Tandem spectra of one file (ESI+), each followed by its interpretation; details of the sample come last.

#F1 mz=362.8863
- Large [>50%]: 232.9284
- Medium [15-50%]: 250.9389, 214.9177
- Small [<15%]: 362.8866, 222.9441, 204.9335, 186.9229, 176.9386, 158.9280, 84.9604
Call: Reads as inorganic or metal-containing ion. Estimated probability 0.80. Eluted at 0.3 min.

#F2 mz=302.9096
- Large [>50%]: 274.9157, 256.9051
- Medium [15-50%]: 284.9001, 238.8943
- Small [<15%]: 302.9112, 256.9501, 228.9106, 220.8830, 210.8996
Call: Reads as inorganic or metal-containing ion. Estimated probability 0.65. Eluted at 0.4 min.

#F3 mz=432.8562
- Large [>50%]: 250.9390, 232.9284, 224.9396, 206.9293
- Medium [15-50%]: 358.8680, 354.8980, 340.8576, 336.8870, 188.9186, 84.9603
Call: Reads as inorganic or metal-containing ion. Estimated probability 0.80. Eluted at 0.3 min.

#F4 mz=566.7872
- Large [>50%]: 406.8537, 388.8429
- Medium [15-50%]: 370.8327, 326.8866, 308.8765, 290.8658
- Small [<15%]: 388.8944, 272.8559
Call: Reads as inorganic or metal-containing ion. Estimated probability 0.65. Eluted at 0.4 min.

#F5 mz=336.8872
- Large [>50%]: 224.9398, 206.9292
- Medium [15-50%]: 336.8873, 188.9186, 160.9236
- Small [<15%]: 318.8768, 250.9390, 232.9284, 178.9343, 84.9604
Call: Reads as inorganic or metal-containing ion. Estimated probability 0.80. Eluted at 0.3 min.

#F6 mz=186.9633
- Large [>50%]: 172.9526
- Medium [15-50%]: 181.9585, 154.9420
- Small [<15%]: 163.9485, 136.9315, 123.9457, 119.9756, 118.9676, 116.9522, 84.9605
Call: Reads as inorganic or metal-containing ion. Estimated probability 0.65. Eluted at 0.4 min.

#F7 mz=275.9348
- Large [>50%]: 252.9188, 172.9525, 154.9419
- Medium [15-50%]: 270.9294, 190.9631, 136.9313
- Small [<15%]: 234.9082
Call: Reads as inorganic or metal-containing ion. Estimated probability 0.80. Eluted at 0.4 min.

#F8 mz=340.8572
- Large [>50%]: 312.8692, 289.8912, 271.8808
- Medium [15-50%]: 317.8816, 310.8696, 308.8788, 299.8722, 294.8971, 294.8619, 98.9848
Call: Reads as inorganic or metal-containing ion. Estimated probability 0.65. Eluted at 0.4 min.

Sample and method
Source: Mus musculus
Acquired on: Q Exactive
Health: healthy
Treatment: iron-enriched diet (0.6% Fe)
Method: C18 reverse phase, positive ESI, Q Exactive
Extract: methanol-water (4:1)
Time: day 96
Material: feces
Title: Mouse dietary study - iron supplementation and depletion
Keywords: Dietary study, iron, metals
